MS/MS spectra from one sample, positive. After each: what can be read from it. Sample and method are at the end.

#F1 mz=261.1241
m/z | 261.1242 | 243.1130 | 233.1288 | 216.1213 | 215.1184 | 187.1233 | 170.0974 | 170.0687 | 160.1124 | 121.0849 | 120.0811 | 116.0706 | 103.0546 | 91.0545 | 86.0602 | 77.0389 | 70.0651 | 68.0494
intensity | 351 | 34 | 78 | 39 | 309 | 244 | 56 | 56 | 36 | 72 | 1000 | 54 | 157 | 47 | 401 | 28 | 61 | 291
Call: Likely cyclo(-L-Phe-D-6-Hyp), O=C1C(Cc2ccccc2)N=C(O)C2(O)CCCN12 or a close isomer (C14H16N2O3, [M+H]+). Elutes at 7.4 min.
Chance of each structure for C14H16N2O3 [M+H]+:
30% cyclo(Phe-4-Hyp), O=C1C(Cc2ccccc2)N=C(O)C2CC(O)CN12
22% cyclo(-L-Phe-D-6-Hyp), O=C1C(Cc2ccccc2)N=C(O)C2(O)CCCN12
8% O=C1NC(Cc2ccccc2)C(=O)N2CCC(O)C12
6% 3S-hydroxylcyclo(S-Pro-S-Phe), O=C1NC(Cc2ccccc2)C(=O)N2C(O)CCC12
34% none of these
Annotated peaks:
m/z 261.1242 C14H17N2O3+ (precursor)
m/z 233.1288 C13H17N2O2+ loss of CO
m/z 215.1184 C13H15N2O+ loss of CH2O2
m/z 187.1233 C12H15N2+ loss of C2H2O3
m/z 170.0974 C12H12N+ loss of C2H5NO3
m/z 120.0811 C8H10N+ loss of C6H7NO3
m/z 116.0706 C5H10NO2+ loss of C9H7NO
m/z 103.0546 C8H7+ loss of C6H10N2O3
m/z 91.0545 C7H7+ loss of C7H10N2O3
m/z 86.0602 C4H8NO+ loss of C10H9NO2
m/z 70.0651 C4H8N+ loss of C10H9NO3
m/z 68.0494 C4H6N+ loss of C10H11NO3

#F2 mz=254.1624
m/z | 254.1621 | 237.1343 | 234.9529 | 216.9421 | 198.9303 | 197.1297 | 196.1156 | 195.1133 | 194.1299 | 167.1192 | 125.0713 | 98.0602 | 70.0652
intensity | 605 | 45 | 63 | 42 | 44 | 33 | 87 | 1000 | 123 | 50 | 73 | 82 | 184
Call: [M+H]+ of C11H19N5O2; a weak lead is Verpacamide A, NC(N)=NCCCC1NC(=O)C2CCCN2C1=O or something close to it. Class: Carboxylic acids and derivatives. Elutes at 4.1 min.
Chance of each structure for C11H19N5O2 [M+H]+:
59% Verpacamide A, NC(N)=NCCCC1NC(=O)C2CCCN2C1=O
41% none of these
Annotated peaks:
m/z 254.1621 C11H20N5O2+ (precursor)
m/z 237.1343 C11H17N4O2+ loss of NH3
m/z 195.1133 C10H15N2O2+ loss of CH5N3
m/z 194.1299 C10H16N3O+ loss of CH4N2O
m/z 167.1192 C9H15N2O+ loss of C2H5N3O
m/z 125.0713 C6H9N2O+ loss of C5H11N3O
m/z 98.0602 C5H8NO+ loss of C6H12N4O
m/z 70.0652 C4H8N+ loss of C7H12N4O2

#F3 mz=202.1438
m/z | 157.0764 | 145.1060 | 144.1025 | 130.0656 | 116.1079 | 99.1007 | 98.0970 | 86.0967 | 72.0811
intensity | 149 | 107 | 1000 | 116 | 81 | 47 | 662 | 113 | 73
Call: [M+H]+ of C10H19NO3, probably CC(=O)CC(C)NC(C(=O)O)C(C)C. Class: Carboxylic acids and derivatives. Elutes at 2.3 min.
Chance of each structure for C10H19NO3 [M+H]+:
71% CC(=O)CC(C)NC(C(=O)O)C(C)C
29% none of these
Annotated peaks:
m/z 144.1025 C7H14NO2+ loss of C3H6O
m/z 116.1079 C6H14NO+ loss of C4H6O2
m/z 98.0970 C6H12N+ loss of C4H8O3
m/z 86.0967 C5H12N+ loss of C5H8O3
m/z 72.0811 C4H10N+ valine immonium

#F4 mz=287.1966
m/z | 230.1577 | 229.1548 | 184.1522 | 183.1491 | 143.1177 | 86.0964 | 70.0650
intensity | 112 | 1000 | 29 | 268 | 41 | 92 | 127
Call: Ion C14H27N2O4+, likely [M+H]+ of C14H26N2O4; structure open. Class: Carboxylic acids and derivatives. Elutes at 7.2 min.
Annotated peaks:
m/z 229.1548 C11H21N2O3+ loss of C3H6O
m/z 183.1491 C10H19N2O+ loss of C4H8O3
m/z 143.1177 C7H15N2O+ loss of C7H12O3
m/z 86.0964 C5H12N+
m/z 70.0650 C4H8N+

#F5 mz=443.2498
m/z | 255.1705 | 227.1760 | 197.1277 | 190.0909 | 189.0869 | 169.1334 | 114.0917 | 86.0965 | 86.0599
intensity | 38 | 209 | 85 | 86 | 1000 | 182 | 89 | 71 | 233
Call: Ranked ion formulas (unconfirmed): C20H35N4O7+, score 0.13. Fragments with one fitting formula: 86.0965 C5H12N+, 86.0599 C4H8NO+. Elutes at 6.6 min.

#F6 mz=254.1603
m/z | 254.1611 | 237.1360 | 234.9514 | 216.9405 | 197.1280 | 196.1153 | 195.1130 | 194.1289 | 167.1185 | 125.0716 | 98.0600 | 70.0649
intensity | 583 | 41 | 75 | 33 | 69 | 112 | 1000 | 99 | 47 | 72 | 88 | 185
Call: [M+H]+ of C11H19N5O2; a weak lead is Verpacamide A, NC(N)=NCCCC1NC(=O)C2CCCN2C1=O or something close to it. Class: Carboxylic acids and derivatives. Elutes at 4.1 min.
Chance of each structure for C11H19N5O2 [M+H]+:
58% Verpacamide A, NC(N)=NCCCC1NC(=O)C2CCCN2C1=O
42% none of these
Annotated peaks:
m/z 254.1611 C11H20N5O2+ (precursor)
m/z 237.1360 C11H17N4O2+ loss of NH3
m/z 197.1280 C10H17N2O2+ loss of CH3N3
m/z 195.1130 C10H15N2O2+ loss of CH5N3
m/z 194.1289 C10H16N3O+ loss of CH4N2O
m/z 167.1185 C9H15N2O+ loss of C2H5N3O
m/z 125.0716 C6H9N2O+ loss of C5H11N3O
m/z 98.0600 C5H8NO+ loss of C6H12N4O
m/z 70.0649 C4H8N+ loss of C7H12N4O2

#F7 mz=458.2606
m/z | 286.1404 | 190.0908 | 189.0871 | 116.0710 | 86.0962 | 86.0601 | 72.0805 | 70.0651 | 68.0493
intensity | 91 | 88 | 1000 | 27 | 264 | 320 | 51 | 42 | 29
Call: Ion C20H36N5O7+, likely [M+H]+ of C20H35N5O7; structure open. Elutes at 6.8 min.
Annotated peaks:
m/z 286.1404 C12H20N3O5+ loss of C8H16N2O2
m/z 189.0871 C7H13N2O4+
m/z 86.0962 C5H12N+
m/z 86.0601 C4H8NO+
m/z 72.0805 C4H10N+
m/z 70.0651 C4H8N+

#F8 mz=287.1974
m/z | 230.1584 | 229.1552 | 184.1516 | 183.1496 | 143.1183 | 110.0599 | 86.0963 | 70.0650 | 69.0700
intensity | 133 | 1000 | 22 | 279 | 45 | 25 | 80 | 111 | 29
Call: Ion C14H27N2O4+, likely [M+H]+ of C14H26N2O4; structure open. Class: Carboxylic acids and derivatives. Elutes at 7.2 min.
Annotated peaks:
m/z 229.1552 C11H21N2O3+ loss of C3H6O
m/z 183.1496 C10H19N2O+ loss of C4H8O3
m/z 143.1183 C7H15N2O+ loss of C7H12O3
m/z 86.0963 C5H12N+
m/z 70.0650 C4H8N+

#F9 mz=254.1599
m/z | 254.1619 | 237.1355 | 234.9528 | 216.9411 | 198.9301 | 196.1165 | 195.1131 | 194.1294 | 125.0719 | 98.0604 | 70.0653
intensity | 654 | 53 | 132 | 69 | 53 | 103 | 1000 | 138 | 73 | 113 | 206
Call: [M+H]+ of C11H19N5O2; a weak lead is Verpacamide A, NC(N)=NCCCC1NC(=O)C2CCCN2C1=O or something close to it. Class: Carboxylic acids and derivatives. Elutes at 3.7 min.
Chance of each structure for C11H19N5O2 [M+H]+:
57% Verpacamide A, NC(N)=NCCCC1NC(=O)C2CCCN2C1=O
43% none of these
Annotated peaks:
m/z 254.1619 C11H20N5O2+ (precursor)
m/z 237.1355 C11H17N4O2+ loss of NH3
m/z 195.1131 C10H15N2O2+ loss of CH5N3
m/z 194.1294 C10H16N3O+ loss of CH4N2O
m/z 125.0719 C6H9N2O+ loss of C5H11N3O
m/z 98.0604 C5H8NO+ loss of C6H12N4O
m/z 70.0653 C4H8N+ loss of C7H12N4O2

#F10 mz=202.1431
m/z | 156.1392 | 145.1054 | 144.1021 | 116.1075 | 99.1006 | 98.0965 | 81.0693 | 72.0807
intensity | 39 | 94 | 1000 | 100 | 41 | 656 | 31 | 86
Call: [M+H]+ of C10H19NO3, probably CC(=O)CC(C)NC(C(=O)O)C(C)C. Class: Carboxylic acids and derivatives. Elutes at 2.5 min.
Chance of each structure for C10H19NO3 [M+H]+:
72% CC(=O)CC(C)NC(C(=O)O)C(C)C
28% none of these
Annotated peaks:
m/z 144.1021 C7H14NO2+ loss of C3H6O
m/z 116.1075 C6H14NO+ loss of C4H6O2
m/z 98.0965 C6H12N+ loss of C4H8O3
m/z 72.0807 C4H10N+ valine immonium

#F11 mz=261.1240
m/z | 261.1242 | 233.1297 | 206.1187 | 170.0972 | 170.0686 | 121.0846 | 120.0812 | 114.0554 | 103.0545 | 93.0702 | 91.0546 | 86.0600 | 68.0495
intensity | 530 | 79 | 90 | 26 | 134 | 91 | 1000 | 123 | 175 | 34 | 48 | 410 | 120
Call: [M+H]+ of C14H16N2O3; a weak lead is cyclo(Phe-4-Hyp), O=C1C(Cc2ccccc2)N=C(O)C2CC(O)CN12 or something close to it. Class: Carboxylic acids and derivatives. Elutes at 7.5 min.
Chance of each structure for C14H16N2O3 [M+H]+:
35% cyclo(Phe-4-Hyp), O=C1C(Cc2ccccc2)N=C(O)C2CC(O)CN12
29% cyclo(-L-Phe-D-6-Hyp), O=C1C(Cc2ccccc2)N=C(O)C2(O)CCCN12
4% 3S-hydroxylcyclo(S-Pro-S-Phe), O=C1NC(Cc2ccccc2)C(=O)N2C(O)CCC12
32% none of these
Annotated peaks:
m/z 261.1242 C14H17N2O3+ (precursor)
m/z 233.1297 C13H17N2O2+ loss of CO
m/z 206.1187 C12H16NO2+ loss of C2HNO
m/z 120.0812 C8H10N+ loss of C6H7NO3
m/z 114.0554 C5H8NO2+ loss of C9H9NO
m/z 103.0545 C8H7+ loss of C6H10N2O3
m/z 91.0546 C7H7+ loss of C7H10N2O3
m/z 86.0600 C4H8NO+ loss of C10H9NO2
m/z 68.0495 C4H6N+ loss of C10H11NO3

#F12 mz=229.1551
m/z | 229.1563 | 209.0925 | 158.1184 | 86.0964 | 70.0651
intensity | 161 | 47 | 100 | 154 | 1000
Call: Ion C11H21N2O3+, likely [M+H]+ of C11H20N2O3; structure open. Class: Carboxylic acids and derivatives. Elutes at 5.2 min.
Chance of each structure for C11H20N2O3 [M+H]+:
35% Pro-ile, CCC(C)C(NC(=O)C1CCCN1)C(=O)O
65% none of these
Annotated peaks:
m/z 229.1563 C11H21N2O3+ (precursor)
m/z 158.1184 C8H16NO2+ loss of C3H5NO
m/z 86.0964 C5H12N+ loss of C6H9NO3
m/z 70.0651 C4H8N+ loss of C7H13NO3

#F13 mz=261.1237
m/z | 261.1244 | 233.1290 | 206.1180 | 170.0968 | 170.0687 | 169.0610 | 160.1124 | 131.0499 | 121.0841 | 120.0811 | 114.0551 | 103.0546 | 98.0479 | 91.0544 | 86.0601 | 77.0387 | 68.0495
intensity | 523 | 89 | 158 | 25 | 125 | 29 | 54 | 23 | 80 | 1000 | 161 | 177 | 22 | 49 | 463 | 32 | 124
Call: [M+H]+ of C14H16N2O3, probably cyclo(Phe-4-Hyp), O=C1C(Cc2ccccc2)N=C(O)C2CC(O)CN12. Class: Carboxylic acids and derivatives. Elutes at 7.6 min.
Chance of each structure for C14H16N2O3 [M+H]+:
71% cyclo(Phe-4-Hyp), O=C1C(Cc2ccccc2)N=C(O)C2CC(O)CN12
10% cyclo(-L-Phe-D-6-Hyp), O=C1C(Cc2ccccc2)N=C(O)C2(O)CCCN12
19% none of these
Annotated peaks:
m/z 261.1244 C14H17N2O3+ (precursor)
m/z 233.1290 C13H17N2O2+ loss of CO
m/z 206.1180 C12H16NO2+ loss of C2HNO
m/z 160.1124 C11H14N+ loss of C3H3NO3
m/z 120.0811 C8H10N+ phenylalanine immonium
m/z 114.0551 C5H8NO2+ loss of C9H9NO
m/z 103.0546 C8H7+ loss of C6H10N2O3
m/z 91.0544 C7H7+ benzyl/tropylium
m/z 86.0601 C4H8NO+ loss of C10H9NO2
m/z 68.0495 C4H6N+ loss of C10H11NO3

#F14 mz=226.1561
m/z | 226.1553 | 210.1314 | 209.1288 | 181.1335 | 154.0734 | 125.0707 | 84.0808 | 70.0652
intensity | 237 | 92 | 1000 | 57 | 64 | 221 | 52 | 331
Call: Ion C11H20N3O2+, likely [M+H]+ of C11H19N3O2; structure open. Class: Carboxylic acids and derivatives. Elutes at 2.4 min.
Chance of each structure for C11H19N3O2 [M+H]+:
30% NCCCCC1NC(=O)C2CCCN2C1=O
70% none of these
Annotated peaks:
m/z 226.1553 C11H20N3O2+ (precursor)
m/z 209.1288 C11H17N2O2+ loss of NH3
m/z 181.1335 C10H17N2O+ loss of CH3NO
m/z 125.0707 C6H9N2O+ loss of C5H11NO
m/z 84.0808 C5H10N+ loss of C6H10N2O2
m/z 70.0652 C4H8N+ loss of C7H12N2O2

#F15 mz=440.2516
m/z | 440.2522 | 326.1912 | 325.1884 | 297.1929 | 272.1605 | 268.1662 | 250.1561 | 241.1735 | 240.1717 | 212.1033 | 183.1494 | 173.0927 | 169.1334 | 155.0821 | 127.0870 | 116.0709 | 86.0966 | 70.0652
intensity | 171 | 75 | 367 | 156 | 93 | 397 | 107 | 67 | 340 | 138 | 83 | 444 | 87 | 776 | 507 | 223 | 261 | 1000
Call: [M+H]+ of C20H33N5O6; a weak lead is CC(C)CC(NC(=O)C1CCCN1C(=O)CN)C(=O)NCC(=O)N1CCCC1C(=O)O or something close to it. Class: Polypeptides. Elutes at 7.0 min.
Chance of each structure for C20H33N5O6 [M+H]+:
53% CC(C)CC(NC(=O)C1CCCN1C(=O)CN)C(=O)NCC(=O)N1CCCC1C(=O)O
14% CCC(C)C(NC(=O)C1CCCN1C(=O)CN)C(=O)NCC(=O)N1CCCC1C(=O)O
33% none of these
Annotated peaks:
m/z 440.2522 C20H34N5O6+ (precursor)
m/z 325.1884 C15H25N4O4+ loss of C5H9NO2
m/z 297.1929 C14H25N4O3+ loss of C6H9NO3
m/z 272.1605 C12H22N3O4+ loss of C8H12N2O2
m/z 268.1662 C13H22N3O3+ loss of C7H12N2O3
m/z 250.1561 C13H20N3O2+ loss of C7H14N2O4
m/z 240.1717 C12H22N3O2+
m/z 212.1033 C9H14N3O3+
m/z 183.1494 C10H19N2O+
m/z 173.0927 C7H13N2O3+
m/z 169.1334 C9H17N2O+
m/z 155.0821 C7H11N2O2+
m/z 127.0870 C6H11N2O+
m/z 116.0709 C5H10NO2+
m/z 86.0966 C5H12N+
m/z 70.0652 C4H8N+

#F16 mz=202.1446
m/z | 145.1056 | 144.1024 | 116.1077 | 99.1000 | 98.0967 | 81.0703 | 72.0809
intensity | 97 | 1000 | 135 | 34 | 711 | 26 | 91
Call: [M+H]+ of C10H19NO3, probably CC(=O)CC(C)NC(C(=O)O)C(C)C. Elutes at 2.5 min.
Chance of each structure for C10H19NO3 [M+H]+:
72% CC(=O)CC(C)NC(C(=O)O)C(C)C
28% none of these
Annotated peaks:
m/z 144.1024 C7H14NO2+ loss of C3H6O
m/z 116.1077 C6H14NO+ loss of C4H6O2
m/z 98.0967 C6H12N+ loss of C4H8O3
m/z 72.0809 C4H10N+ valine immonium

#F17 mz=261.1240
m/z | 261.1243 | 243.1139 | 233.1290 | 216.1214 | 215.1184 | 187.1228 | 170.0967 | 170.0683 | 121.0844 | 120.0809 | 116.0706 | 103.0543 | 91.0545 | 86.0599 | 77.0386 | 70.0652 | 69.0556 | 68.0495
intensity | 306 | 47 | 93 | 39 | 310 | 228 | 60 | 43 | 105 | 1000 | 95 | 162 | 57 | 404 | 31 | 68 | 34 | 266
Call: Likely cyclo(-L-Phe-D-6-Hyp), O=C1C(Cc2ccccc2)N=C(O)C2(O)CCCN12 or a close isomer (C14H16N2O3, [M+H]+). Class: Carboxylic acids and derivatives. Elutes at 7.3 min.
Chance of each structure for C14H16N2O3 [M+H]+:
30% cyclo(Phe-4-Hyp), O=C1C(Cc2ccccc2)N=C(O)C2CC(O)CN12
22% cyclo(-L-Phe-D-6-Hyp), O=C1C(Cc2ccccc2)N=C(O)C2(O)CCCN12
8% O=C1NC(Cc2ccccc2)C(=O)N2CCC(O)C12
6% 3S-hydroxylcyclo(S-Pro-S-Phe), O=C1NC(Cc2ccccc2)C(=O)N2C(O)CCC12
34% none of these
Annotated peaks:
m/z 261.1243 C14H17N2O3+ (precursor)
m/z 243.1139 C14H15N2O2+ loss of H2O
m/z 233.1290 C13H17N2O2+ loss of CO
m/z 215.1184 C13H15N2O+ loss of CH2O2
m/z 187.1228 C12H15N2+ loss of C2H2O3
m/z 170.0967 C12H12N+ loss of C2H5NO3
m/z 120.0809 C8H10N+ loss of C6H7NO3
m/z 116.0706 C5H10NO2+ loss of C9H7NO
m/z 103.0543 C8H7+ loss of C6H10N2O3
m/z 91.0545 C7H7+ loss of C7H10N2O3
m/z 86.0599 C4H8NO+ loss of C10H9NO2
m/z 70.0652 C4H8N+ loss of C10H9NO3
m/z 68.0495 C4H6N+ loss of C10H11NO3

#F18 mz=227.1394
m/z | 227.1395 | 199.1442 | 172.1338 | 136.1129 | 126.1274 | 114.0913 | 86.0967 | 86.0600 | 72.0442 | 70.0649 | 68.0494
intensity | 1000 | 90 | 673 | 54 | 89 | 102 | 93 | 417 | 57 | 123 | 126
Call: [M+H]+ of C11H18N2O3; a weak lead is cyclo(L-Leu-L-4-Hyp), CC(C)CC1NC(=O)C2CC(O)CN2C1=O or something close to it. Class: Carboxylic acids and derivatives. Elutes at 6.5 min.
Chance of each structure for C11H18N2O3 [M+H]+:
20% cyclo(L-Leu-L-4-Hyp), CC(C)CC1NC(=O)C2CC(O)CN2C1=O
10% CC(C)CC1NC(=O)C2C(O)CCN2C1=O
4% CC(C)CC1N=C(O)C2CCC(O)N2C1=O
3% CCC(C)C1NC(=O)C2CCC(O)N2C1=O
63% none of these
Annotated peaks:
m/z 227.1395 C11H19N2O3+ (precursor)
m/z 199.1442 C10H19N2O2+ loss of CO
m/z 172.1338 C9H18NO2+ loss of C2HNO
m/z 136.1129 C9H14N+ loss of C2H5NO3
m/z 126.1274 C8H16N+ loss of C3H3NO3
m/z 114.0913 C6H12NO+ loss of C5H7NO2
m/z 86.0967 C5H12N+ loss of C6H7NO3
m/z 86.0600 C4H8NO+ loss of C7H11NO2
m/z 72.0442 C3H6NO+ loss of C8H13NO2
m/z 70.0649 C4H8N+ loss of C7H11NO3
m/z 68.0494 C4H6N+ loss of C7H13NO3

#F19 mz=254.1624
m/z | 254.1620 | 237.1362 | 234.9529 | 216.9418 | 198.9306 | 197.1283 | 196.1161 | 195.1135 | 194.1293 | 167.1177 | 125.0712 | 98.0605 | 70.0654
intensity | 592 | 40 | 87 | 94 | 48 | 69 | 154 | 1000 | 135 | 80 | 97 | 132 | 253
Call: [M+H]+ of C11H19N5O2; a weak lead is Verpacamide A, NC(N)=NCCCC1NC(=O)C2CCCN2C1=O or something close to it. Class: Carboxylic acids and derivatives. Elutes at 4.1 min.
Chance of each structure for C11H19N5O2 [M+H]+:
58% Verpacamide A, NC(N)=NCCCC1NC(=O)C2CCCN2C1=O
42% none of these
Annotated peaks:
m/z 254.1620 C11H20N5O2+ (precursor)
m/z 197.1283 C10H17N2O2+ loss of CH3N3
m/z 195.1135 C10H15N2O2+ loss of CH5N3
m/z 194.1293 C10H16N3O+ loss of CH4N2O
m/z 167.1177 C9H15N2O+ loss of C2H5N3O
m/z 125.0712 C6H9N2O+ loss of C5H11N3O
m/z 98.0605 C5H8NO+ loss of C6H12N4O
m/z 70.0654 C4H8N+ loss of C7H12N4O2

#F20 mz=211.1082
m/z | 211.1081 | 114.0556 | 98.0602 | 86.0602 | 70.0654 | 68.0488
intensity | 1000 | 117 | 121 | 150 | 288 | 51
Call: [M+H]+ of C10H14N2O3; a weak lead is Cyclic-Pro-hyp, O=C1C2CC(O)CN2C(=O)C2CCCN12 or something close to it. Elutes at 4.5 min.
Chance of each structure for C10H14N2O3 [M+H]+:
61% Cyclic-Pro-hyp, O=C1C2CC(O)CN2C(=O)C2CCCN12
39% none of these
Annotated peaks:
m/z 211.1081 C10H15N2O3+ (precursor)
m/z 114.0556 C5H8NO2+ loss of C5H7NO
m/z 98.0602 C5H8NO+ loss of C5H7NO2
m/z 86.0602 C4H8NO+ loss of C6H7NO2
m/z 70.0654 C4H8N+ loss of C6H7NO3
m/z 68.0488 C4H6N+ loss of C6H9NO3

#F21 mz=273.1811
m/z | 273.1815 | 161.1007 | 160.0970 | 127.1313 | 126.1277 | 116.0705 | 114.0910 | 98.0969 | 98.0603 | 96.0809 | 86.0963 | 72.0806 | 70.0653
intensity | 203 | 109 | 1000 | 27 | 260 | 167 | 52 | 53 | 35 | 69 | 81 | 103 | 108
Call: Ion C13H25N2O4+, likely [M+H]+ of C13H24N2O4; structure open. Class: Carboxylic acids and derivatives. A better scan would help confirm this. Elutes at 6.1 min.
Chance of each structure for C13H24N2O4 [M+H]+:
11% CCC(CC(C)=O)NCC(=O)NC(C(=O)O)C(C)C (in silico)
89% none of these
Annotated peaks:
m/z 273.1815 C13H25N2O4+ (precursor)
m/z 160.0970 C7H14NO3+ loss of C6H11NO
m/z 126.1277 C8H16N+ loss of C5H9NO4
m/z 116.0705 C5H10NO2+ loss of C8H15NO2
m/z 114.0910 C6H12NO+ loss of C7H13NO3
m/z 98.0969 C6H12N+ loss of C7H13NO4
m/z 96.0809 C6H10N+ loss of C7H15NO4
m/z 86.0963 C5H12N+ loss of C8H13NO4
m/z 72.0806 C4H10N+
m/z 70.0653 C4H8N+

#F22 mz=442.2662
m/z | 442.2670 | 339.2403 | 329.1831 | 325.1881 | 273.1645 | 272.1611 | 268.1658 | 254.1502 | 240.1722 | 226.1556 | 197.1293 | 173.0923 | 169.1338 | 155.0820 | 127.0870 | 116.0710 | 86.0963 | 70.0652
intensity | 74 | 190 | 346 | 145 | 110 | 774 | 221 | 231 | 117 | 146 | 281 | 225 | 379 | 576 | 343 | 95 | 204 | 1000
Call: [M+H]+ of C20H35N5O6; a weak lead is CCC(C)C(N)C(=O)N1CCCC1C(=O)NCC(=O)NC(C(=O)NCC(=O)O)C(C)C or something close to it. Class: Polypeptides. Elutes at 7.1 min.
Annotated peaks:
m/z 442.2670 C20H36N5O6+ (precursor)
m/z 339.2403 C17H31N4O3+ loss of C3H5NO3
m/z 329.1831 C14H25N4O5+ loss of C6H11NO
m/z 325.1881 C15H25N4O4+ loss of C5H11NO2
m/z 272.1611 C12H22N3O4+ loss of C8H14N2O2
m/z 268.1658 C13H22N3O3+ loss of C7H14N2O3
m/z 254.1502 C12H20N3O3+ loss of C8H16N2O3
m/z 226.1556 C11H20N3O2+
m/z 197.1293 C10H17N2O2+
m/z 173.0923 C7H13N2O3+
m/z 169.1338 C9H17N2O+
m/z 155.0820 C7H11N2O2+
m/z 127.0870 C6H11N2O+
m/z 116.0710 C5H10NO2+
m/z 86.0963 C5H12N+
m/z 70.0652 C4H8N+

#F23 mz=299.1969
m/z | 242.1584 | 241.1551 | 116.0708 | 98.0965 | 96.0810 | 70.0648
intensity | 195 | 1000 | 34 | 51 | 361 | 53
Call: Ranked ion formulas (unconfirmed): C15H27N2O4+, score 0.58. Top candidate: [M+H]+ of C15H26N2O4. If C15H27N2O4+: fragments: 241.1551 C12H21N2O3+, 98.0965 C6H12N+, 96.0810 C6H10N+, 70.0648 C4H8N+. Elutes at 6.5 min.

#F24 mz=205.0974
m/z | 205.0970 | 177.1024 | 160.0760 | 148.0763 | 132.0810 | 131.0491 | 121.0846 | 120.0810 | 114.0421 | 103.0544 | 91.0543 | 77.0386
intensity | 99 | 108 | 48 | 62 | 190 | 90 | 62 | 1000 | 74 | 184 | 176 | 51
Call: [M+H]+ of C11H12N2O2; a weak lead is O=C1CNC(=O)C(Cc2ccccc2)N1 or something close to it. Class: Carboxylic acids and derivatives. Elutes at 6.5 min.
Chance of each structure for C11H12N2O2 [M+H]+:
58% O=C1CNC(=O)C(Cc2ccccc2)N1
42% none of these
Annotated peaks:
m/z 205.0970 C11H13N2O2+ (precursor)
m/z 177.1024 C10H13N2O+ loss of CO
m/z 160.0760 C10H10NO+ loss of CH3NO
m/z 148.0763 C9H10NO+ loss of C2H3NO
m/z 132.0810 C9H10N+ loss of C2H3NO2
m/z 131.0491 C9H7O+ loss of C2H6N2O
m/z 120.0810 C8H10N+ loss of C3H3NO2
m/z 103.0544 C8H7+ loss of C3H6N2O2
m/z 91.0543 C7H7+ loss of C4H6N2O2
m/z 77.0386 C6H5+ loss of C5H8N2O2

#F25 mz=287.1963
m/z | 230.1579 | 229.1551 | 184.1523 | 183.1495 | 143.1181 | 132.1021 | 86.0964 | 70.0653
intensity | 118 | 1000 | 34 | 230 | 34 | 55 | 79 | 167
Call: Ion C14H27N2O4+, likely [M+H]+ of C14H26N2O4; structure open. Class: Carboxylic acids and derivatives. Elutes at 7.4 min.
Annotated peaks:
m/z 229.1551 C11H21N2O3+ loss of C3H6O
m/z 183.1495 C10H19N2O+ loss of C4H8O3
m/z 132.1021 C6H14NO2+ loss of C8H13NO2
m/z 86.0964 C5H12N+
m/z 70.0653 C4H8N+

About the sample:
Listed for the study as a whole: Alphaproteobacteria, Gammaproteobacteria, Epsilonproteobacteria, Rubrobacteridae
Mass spectrometer: maXis
Sample: extract: acetone extract of biomass; material: bacterial cells; method: C18 reversed phase, positive ESI, maXis QToF
Study: A metabolomics toolbox to assess and compare the metabolic potential of unexplored recalcitrant bacteria
Tags: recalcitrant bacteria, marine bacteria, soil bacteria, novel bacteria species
